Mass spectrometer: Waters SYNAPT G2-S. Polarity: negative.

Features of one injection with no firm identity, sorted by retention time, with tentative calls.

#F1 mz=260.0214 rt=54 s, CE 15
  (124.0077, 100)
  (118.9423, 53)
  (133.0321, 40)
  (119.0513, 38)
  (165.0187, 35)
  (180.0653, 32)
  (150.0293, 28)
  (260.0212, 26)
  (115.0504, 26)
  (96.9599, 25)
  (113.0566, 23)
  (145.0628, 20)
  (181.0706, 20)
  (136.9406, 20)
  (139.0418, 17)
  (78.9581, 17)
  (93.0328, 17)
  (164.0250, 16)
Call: Best ion formula, uncertain: C9H10NO6S-. This scan alone may not settle the call.

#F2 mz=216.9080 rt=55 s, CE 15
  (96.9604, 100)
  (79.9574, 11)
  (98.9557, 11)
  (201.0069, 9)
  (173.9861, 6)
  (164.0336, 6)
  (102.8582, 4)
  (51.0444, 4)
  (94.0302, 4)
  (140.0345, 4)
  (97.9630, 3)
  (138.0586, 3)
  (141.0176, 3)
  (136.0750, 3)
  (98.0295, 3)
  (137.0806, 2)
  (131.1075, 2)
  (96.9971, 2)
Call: Likely inorganic or metal-containing ion.

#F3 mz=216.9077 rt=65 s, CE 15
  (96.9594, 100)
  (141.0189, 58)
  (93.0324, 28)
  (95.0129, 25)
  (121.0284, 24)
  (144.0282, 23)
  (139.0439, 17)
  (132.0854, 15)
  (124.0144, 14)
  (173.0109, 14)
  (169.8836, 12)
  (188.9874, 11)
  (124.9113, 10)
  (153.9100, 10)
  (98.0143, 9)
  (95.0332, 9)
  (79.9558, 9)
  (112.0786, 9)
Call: Likely inorganic or metal-containing ion. This scan alone may not settle the call.

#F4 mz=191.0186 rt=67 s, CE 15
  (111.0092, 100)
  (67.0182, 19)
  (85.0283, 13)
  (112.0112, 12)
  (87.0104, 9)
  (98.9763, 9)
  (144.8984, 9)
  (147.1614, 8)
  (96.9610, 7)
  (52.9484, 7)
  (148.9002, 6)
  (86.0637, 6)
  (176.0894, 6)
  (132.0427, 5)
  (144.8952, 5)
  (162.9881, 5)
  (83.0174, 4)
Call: Tentatively Citric acid, O=C(O)CC(O)(CC(=O)O)C(=O)O or a related isomer (C6H8O7, [M-H]-).
Peak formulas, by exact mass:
- 67.0182: C4H3O-
- 85.0283: C4H5O2-
- 111.0092: C5H3O3- (loss of CH4O4)
- 162.9881: C4H3O7- (loss of C2H4)
Structure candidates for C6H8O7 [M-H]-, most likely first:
- 0.39 Citric acid, O=C(O)CC(O)(CC(=O)O)C(=O)O
- 0.04 2-(dioxiran-3-ylmethyl)-2-hydroxybutanedioic acid, O=C(O)CC(O)(CC1OO1)C(=O)O
- 0.57 not listed

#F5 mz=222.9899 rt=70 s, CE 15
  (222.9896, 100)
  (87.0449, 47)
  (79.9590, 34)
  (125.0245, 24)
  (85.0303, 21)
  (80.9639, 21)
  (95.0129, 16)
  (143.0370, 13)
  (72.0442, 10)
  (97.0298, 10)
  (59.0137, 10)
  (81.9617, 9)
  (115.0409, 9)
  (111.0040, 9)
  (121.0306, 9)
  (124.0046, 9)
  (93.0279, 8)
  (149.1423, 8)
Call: No confident match or formula.

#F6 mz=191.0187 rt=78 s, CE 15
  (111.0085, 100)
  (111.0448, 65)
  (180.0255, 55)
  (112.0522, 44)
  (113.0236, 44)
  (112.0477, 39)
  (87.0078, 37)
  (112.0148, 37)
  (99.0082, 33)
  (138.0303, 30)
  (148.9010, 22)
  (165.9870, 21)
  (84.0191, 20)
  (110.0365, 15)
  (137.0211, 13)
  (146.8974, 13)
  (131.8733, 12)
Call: Composition C6H7O7-; not identified further. This scan alone may not settle the call.

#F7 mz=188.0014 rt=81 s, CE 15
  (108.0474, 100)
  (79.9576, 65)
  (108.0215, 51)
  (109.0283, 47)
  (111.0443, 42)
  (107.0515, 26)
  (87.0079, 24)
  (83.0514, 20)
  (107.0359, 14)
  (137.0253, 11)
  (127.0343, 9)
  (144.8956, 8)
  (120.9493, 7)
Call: Composition C6H6NO4S-; not identified further. This scan alone may not settle the call. Some main peaks are unassigned, so the spectrum may be mixed.

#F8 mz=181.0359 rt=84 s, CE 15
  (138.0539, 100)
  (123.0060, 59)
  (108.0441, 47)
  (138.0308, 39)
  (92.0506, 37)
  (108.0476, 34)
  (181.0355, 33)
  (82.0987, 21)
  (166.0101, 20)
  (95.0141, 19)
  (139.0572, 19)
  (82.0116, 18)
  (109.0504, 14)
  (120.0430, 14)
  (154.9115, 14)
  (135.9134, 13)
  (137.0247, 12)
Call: Composition C6H5N4O3-; not identified further. This scan alone may not settle the call. Some main peaks are unassigned, so the spectrum may be mixed.

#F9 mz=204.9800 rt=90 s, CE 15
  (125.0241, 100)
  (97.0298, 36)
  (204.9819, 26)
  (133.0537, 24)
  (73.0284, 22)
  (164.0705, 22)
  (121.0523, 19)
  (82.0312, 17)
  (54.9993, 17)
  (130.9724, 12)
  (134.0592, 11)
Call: C6H5O6S-; most likely C6H6O6S as [M-H]-. No structure assigned. This scan alone may not settle the call.
Peak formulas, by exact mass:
- 73.0284: C3H5O2-
- 97.0298: C5H5O2-
- 125.0241: C6H5O3- (loss of SO3)
- 204.9819: C6H5O6S- (precursor)
Structure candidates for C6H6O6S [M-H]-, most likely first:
- 0.09 3-Hydroxy-2-methyl-4-pyrone sulfate, Cc1occc(=O)c1OS(=O)(=O)O
- 0.05 Pyrogallol-2-O-sulfate, O=S(=O)(O)Oc1c(O)cccc1O
- 0.04 Pyrogallol-1-O-sulphate, O=S(=O)(O)Oc1cccc(O)c1O
- 0.82 not listed

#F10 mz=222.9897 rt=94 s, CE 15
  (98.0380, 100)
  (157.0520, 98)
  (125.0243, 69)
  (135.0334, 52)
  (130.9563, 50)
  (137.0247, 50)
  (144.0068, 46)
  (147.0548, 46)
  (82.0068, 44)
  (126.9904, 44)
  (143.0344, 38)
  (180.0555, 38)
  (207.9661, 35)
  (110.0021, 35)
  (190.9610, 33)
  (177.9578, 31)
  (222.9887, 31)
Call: Best ion formula, uncertain: C6H7O7S-. This ion alone may not settle the call. Some main peaks are unassigned, so the spectrum may be mixed.

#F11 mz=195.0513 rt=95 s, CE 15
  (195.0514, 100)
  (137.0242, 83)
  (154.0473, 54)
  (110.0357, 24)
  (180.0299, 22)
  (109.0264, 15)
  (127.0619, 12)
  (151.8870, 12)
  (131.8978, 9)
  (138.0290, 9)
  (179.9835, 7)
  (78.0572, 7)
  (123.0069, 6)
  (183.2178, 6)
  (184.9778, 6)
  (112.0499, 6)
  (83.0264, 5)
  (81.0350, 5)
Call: C7H7N4O3-; most likely C7H8N4O3 as [M-H]-. No structure assigned.

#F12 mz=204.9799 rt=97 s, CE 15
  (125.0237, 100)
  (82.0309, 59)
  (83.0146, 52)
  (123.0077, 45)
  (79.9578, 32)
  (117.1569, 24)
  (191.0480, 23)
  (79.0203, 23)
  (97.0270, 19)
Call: C6H5O6S-; most likely C6H6O6S as [M-H]-. No structure assigned.
Peak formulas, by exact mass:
- 79.0203: C5H3O-
- 83.0146: C4H3O2-
- 125.0237: C6H5O3- (loss of SO3)
Structure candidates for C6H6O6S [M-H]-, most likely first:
- 0.12 3-Hydroxy-2-methyl-4-pyrone sulfate, Cc1occc(=O)c1OS(=O)(=O)O
- 0.04 Pyrogallol-2-O-sulfate, O=S(=O)(O)Oc1c(O)cccc1O
- 0.04 Pyrogallol-1-O-sulphate, O=S(=O)(O)Oc1cccc(O)c1O
- 0.80 not listed

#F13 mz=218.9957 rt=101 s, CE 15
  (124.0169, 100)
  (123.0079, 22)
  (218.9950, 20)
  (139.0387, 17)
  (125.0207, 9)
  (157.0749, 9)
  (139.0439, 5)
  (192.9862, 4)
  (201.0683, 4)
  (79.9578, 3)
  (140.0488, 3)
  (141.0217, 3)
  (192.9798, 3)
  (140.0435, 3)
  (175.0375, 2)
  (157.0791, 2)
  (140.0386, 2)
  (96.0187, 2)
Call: C7H7O6S-; most likely C7H8O6S as [M-H]-. No structure assigned. This scan alone may not settle the call.

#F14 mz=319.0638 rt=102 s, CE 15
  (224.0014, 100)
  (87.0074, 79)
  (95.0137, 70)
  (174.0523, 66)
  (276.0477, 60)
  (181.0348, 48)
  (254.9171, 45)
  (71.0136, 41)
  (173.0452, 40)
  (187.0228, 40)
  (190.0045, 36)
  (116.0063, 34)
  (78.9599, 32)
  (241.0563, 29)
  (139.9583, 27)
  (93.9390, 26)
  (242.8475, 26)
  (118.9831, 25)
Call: Best ion formula, uncertain: C12H15O10-. This scan alone may not settle the call. Some main peaks are unassigned, so the spectrum may be mixed.

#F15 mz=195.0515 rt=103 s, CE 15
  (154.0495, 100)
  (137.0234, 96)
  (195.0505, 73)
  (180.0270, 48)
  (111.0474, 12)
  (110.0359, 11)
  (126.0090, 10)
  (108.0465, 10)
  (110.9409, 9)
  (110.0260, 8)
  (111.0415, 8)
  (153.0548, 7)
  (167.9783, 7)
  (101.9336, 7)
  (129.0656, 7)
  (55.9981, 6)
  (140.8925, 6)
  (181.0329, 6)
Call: Unknown.

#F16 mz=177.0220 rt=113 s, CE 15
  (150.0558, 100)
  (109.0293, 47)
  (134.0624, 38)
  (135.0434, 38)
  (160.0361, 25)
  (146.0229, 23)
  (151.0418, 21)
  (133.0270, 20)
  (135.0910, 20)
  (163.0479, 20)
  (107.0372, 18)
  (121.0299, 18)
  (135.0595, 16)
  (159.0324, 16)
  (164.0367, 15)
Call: Best ion formula, uncertain: C6H7O6-. What was isolated is the M+2 isotope of that ion.

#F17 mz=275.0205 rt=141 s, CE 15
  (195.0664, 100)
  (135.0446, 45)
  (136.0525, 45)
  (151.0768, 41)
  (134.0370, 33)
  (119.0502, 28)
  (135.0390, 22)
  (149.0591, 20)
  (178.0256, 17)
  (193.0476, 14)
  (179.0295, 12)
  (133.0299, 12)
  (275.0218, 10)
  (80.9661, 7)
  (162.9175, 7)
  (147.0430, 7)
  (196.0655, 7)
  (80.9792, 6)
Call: Tentatively Dihydro-ferulic acid sulfate, COc1cc(CCC(=O)O)ccc1OS(=O)(=O)O or a related isomer (C10H12O7S, [M-H]-).
Peak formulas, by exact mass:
- 80.9661: HO3S-
- 80.9792: C4HS-
- 119.0502: C8H7O-
- 133.0299: C8H5O2-
- 135.0446: C8H7O2-
- 151.0768: C9H11O2-
- 195.0664: C10H11O4- (loss of SO3)
- 275.0218: C10H11O7S- (precursor)
Structure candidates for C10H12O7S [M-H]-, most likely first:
- 0.23 Dihydro-ferulic acid sulfate, COc1cc(CCC(=O)O)ccc1OS(=O)(=O)O
- 0.09 COc1ccc(CCC(=O)O)cc1OS(=O)(=O)O
- 0.68 not listed

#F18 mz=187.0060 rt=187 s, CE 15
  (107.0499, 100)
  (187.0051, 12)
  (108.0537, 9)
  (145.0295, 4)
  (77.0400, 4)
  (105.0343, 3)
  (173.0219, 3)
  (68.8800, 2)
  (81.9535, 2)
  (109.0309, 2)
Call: C7H7O4S-; most likely C7H8O4S as [M-H]-. No structure assigned. This scan alone may not settle the call.
Peak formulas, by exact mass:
- 107.0499: C7H7O- (loss of SO3)
- 187.0051: C7H7O4S- (precursor)
Structure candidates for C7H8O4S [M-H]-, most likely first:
- 0.29 p-Cresol sulfate, Cc1ccc(OS(=O)(=O)O)cc1
- 0.04 o-cresol sulfate, Cc1ccccc1OS(=O)(=O)O
- 0.03 (3-methylphenyl) hydrogen sulfate, Cc1cccc(OS(=O)(=O)O)c1
- 0.64 not listed

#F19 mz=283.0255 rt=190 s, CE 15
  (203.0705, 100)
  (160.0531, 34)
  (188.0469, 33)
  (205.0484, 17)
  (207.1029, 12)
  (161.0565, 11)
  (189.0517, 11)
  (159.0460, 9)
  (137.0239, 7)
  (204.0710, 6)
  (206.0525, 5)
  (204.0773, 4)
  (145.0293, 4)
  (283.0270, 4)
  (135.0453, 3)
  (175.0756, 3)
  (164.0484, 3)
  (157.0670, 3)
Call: Tentative formulas, best first: C12H11O6S- (63% of fragment height). Precursor loses SO3 to 203.0705.

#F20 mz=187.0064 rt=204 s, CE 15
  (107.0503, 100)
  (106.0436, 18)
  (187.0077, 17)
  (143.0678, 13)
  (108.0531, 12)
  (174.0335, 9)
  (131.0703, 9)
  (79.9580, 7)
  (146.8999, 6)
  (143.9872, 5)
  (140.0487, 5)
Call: Tentatively p-Cresol sulfate, Cc1ccc(OS(=O)(=O)O)cc1 (C7H8O4S, [M-H]-).
Peak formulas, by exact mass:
- 107.0503: C7H7O- (loss of SO3)
- 187.0077: C7H7O4S- (precursor)
Structure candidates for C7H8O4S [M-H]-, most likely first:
- 0.57 p-Cresol sulfate, Cc1ccc(OS(=O)(=O)O)cc1
- 0.06 o-cresol sulfate, Cc1ccccc1OS(=O)(=O)O
- 0.04 (3-methylphenyl) hydrogen sulfate, Cc1cccc(OS(=O)(=O)O)c1
- 0.33 not listed

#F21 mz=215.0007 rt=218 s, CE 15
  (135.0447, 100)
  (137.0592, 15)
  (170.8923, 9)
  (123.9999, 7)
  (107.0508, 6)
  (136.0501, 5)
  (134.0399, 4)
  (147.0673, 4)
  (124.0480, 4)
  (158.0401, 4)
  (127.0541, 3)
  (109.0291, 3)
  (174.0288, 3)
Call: C8H7O5S-; most likely C8H8O5S as [M-H]-. No structure assigned. This scan alone may not settle the call.
Peak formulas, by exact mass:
- 107.0508: C7H7O-
- 135.0447: C8H7O2- (loss of SO3)
Structure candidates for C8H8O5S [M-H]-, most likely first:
- 0.19 (5-ethenyl-2-hydroxyphenyl)oxidanesulfonic acid, C=Cc1ccc(O)c(OS(=O)(=O)O)c1
- 0.04 (4-ethenyl-2-hydroxyphenyl) hydrogen sulfate, C=Cc1ccc(OS(=O)(=O)O)c(O)c1 (in silico)
- 0.77 not listed

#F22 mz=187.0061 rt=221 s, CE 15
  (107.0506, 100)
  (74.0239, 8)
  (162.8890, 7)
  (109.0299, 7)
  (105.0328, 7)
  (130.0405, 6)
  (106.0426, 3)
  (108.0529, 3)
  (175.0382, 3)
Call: [M-H]- of C7H8O4S, probably p-Cresol sulfate, Cc1ccc(OS(=O)(=O)O)cc1.
Peak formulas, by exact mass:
- 107.0506: C7H7O- (loss of SO3)
- 109.0299: C6H5O2- (loss of CH2O2S)
Structure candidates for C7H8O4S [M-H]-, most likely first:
- 0.83 p-Cresol sulfate, Cc1ccc(OS(=O)(=O)O)cc1
- 0.17 not listed

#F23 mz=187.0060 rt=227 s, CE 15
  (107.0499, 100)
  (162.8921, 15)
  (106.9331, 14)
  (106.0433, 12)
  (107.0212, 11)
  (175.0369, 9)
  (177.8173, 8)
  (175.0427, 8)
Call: Tentatively p-Cresol sulfate, Cc1ccc(OS(=O)(=O)O)cc1 (C7H8O4S, [M-H]-).
Peak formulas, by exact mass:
- 107.0499: C7H7O- (loss of SO3)
Structure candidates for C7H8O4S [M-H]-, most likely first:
- 0.52 p-Cresol sulfate, Cc1ccc(OS(=O)(=O)O)cc1
- 0.48 not listed

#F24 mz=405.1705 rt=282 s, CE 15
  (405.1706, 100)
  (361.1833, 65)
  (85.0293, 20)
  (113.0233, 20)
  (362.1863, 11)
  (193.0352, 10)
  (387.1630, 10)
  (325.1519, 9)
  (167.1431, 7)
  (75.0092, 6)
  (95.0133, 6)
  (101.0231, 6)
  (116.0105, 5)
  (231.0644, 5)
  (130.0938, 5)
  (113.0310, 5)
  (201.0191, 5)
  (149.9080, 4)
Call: Tentative formulas, best first: C17H29N2O7S- (84% of fragment height). Precursor loses H2O to 387.1630, CO2 to 361.1833.

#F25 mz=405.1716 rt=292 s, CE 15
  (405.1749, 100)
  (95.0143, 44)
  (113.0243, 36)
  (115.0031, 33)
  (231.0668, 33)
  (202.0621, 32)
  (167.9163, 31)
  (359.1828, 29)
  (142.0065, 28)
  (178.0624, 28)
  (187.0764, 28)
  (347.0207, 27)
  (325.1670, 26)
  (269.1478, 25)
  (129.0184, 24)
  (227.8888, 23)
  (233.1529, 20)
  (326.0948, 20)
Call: Unknown.
